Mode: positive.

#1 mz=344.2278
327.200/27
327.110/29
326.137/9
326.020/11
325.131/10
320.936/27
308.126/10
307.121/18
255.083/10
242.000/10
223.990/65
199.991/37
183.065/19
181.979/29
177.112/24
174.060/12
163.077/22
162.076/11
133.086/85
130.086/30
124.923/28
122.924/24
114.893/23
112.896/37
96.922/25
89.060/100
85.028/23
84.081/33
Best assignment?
Best ion formula, uncertain: C14H34NO8+. RT 0.2 min.

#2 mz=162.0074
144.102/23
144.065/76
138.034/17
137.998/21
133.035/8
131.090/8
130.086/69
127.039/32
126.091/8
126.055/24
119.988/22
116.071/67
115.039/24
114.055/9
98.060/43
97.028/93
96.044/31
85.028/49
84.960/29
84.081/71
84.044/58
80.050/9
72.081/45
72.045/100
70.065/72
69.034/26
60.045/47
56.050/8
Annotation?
Likely inorganic or metal-containing ion. This scan alone may not settle the call. RT 0.2 min.

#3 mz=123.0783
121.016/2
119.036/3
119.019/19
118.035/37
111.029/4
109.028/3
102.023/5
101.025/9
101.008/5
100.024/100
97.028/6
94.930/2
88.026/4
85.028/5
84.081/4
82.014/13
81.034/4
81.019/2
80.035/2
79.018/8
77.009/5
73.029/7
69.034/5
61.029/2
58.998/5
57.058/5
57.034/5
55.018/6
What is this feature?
Formula: undetermined. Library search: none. RT 0.2 min.

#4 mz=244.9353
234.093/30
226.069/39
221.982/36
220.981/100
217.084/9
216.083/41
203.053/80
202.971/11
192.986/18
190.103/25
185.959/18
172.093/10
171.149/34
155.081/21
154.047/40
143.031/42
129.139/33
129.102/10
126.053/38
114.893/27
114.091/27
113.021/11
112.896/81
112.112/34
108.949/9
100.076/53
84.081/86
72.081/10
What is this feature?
Formula: undetermined. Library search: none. RT 0.2 min.

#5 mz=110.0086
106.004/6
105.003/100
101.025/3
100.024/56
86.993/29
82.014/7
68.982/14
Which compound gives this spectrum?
Probably not a sample metabolite as such: magnesium adduct ion, MgC3H4NO2+. RT 0.3 min.

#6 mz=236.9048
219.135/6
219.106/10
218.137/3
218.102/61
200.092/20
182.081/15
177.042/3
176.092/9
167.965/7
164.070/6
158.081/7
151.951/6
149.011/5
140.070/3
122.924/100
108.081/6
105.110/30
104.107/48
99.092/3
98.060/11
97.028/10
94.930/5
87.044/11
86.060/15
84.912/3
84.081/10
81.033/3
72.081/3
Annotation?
Formula: undetermined. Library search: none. RT 0.3 min.

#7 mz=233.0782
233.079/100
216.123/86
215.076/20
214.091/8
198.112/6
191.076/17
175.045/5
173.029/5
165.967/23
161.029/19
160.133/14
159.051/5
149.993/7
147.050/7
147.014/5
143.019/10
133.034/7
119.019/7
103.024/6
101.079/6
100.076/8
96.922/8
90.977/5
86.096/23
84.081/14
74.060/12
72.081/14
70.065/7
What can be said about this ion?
By mass alone: 86.096 C5H12N+, 84.081 C5H10N+, 74.060 C3H8NO+, 72.081 C4H10N+, 70.065 C4H8N+. Often a marker: 86.096 (leucine or isoleucine immonium), 84.081 (lysine or pipecolate immonium); isomers are possible. Formula: undetermined. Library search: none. RT 0.3 min.

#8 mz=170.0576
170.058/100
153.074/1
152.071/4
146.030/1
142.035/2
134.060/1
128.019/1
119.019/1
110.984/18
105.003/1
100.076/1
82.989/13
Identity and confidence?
Ion C6H13KNO2+, likely [M+K]+ of C6H13NO2; structure open. Another ion of the same compound would help confirm this. RT 0.3 min.
Fragment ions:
82.989 C2H4KO+ (loss of C4H9NO)
100.076 C5H10NO+ (loss of CH3KO)
110.984 C3H4KO2+ (loss of C3H9N)
170.058 C6H13KNO2+ precursor

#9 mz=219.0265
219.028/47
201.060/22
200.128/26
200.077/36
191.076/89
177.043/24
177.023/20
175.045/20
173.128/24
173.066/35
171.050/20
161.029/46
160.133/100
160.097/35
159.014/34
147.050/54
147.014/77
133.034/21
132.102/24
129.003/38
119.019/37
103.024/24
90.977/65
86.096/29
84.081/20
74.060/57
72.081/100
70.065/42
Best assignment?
By mass alone: 74.060 C3H8NO+, 70.065 C4H8N+. Often a marker: 70.065 (proline immonium); isomers are possible. Formula: undetermined. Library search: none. RT 0.3 min.

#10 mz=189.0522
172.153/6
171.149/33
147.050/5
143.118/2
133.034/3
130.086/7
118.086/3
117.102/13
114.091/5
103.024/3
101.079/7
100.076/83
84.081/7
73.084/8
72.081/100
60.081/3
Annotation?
Best ion formula, uncertain: C9H10NaO3+. Another ion of the same compound would help confirm this. Much of the strong signal is not assigned to this ion. RT 0.3 min.

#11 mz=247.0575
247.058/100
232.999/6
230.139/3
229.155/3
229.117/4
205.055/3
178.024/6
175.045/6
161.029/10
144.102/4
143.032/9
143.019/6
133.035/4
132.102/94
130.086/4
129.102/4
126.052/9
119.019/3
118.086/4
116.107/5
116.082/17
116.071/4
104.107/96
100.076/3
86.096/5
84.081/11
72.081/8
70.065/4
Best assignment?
By mass alone: 116.082 C4H10N3O+, 84.081 C5H10N+, 72.081 C4H10N+. Formula: undetermined. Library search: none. RT 0.3 min.

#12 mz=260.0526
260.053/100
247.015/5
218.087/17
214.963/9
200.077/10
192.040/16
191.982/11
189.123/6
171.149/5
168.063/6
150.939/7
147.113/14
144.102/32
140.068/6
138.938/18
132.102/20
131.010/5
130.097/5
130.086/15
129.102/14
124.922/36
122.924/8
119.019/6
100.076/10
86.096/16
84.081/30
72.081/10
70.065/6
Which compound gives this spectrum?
Best ion formula, uncertain: C8H15KNO6+. Another ion of the same compound would help confirm this. RT 0.3 min.

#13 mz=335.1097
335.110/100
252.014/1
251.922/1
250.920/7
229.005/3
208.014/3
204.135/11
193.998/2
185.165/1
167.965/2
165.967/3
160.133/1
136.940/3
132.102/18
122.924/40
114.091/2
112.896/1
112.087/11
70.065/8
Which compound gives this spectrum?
By mass alone: 112.087 C5H10N3+, 70.065 C4H8N+. Often a marker: 70.065 (proline immonium); isomers are possible. Formula: undetermined. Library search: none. RT 0.3 min.

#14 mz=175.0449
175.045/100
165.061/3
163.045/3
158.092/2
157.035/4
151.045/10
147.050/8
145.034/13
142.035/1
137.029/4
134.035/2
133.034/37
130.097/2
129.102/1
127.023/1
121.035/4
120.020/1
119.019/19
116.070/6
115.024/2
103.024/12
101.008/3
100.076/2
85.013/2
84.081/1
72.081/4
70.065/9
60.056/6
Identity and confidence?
Mass differences fit H2O to 157.035, CO to 147.050, CH2O to 145.034, C2H2O to 133.034. Formula: undetermined. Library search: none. RT 0.3 min.

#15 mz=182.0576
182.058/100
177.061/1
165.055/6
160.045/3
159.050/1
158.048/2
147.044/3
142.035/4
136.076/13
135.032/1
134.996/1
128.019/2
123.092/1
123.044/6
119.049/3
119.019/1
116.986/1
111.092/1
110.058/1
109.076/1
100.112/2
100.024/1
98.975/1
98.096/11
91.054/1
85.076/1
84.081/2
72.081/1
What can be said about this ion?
Best ion formula, uncertain: C7H13KNO2+. Another ion of the same compound would help confirm this. RT 0.3 min.

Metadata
Sample origin: Homo sapiens
Mass spectrometer: Q Exactive
Study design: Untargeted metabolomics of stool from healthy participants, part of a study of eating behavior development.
Method: C18 RP-UHPLC, Q Exactive, positive mode
Material: stool
Extract: ethanol-water (9:1)
Clinical group: healthy
Data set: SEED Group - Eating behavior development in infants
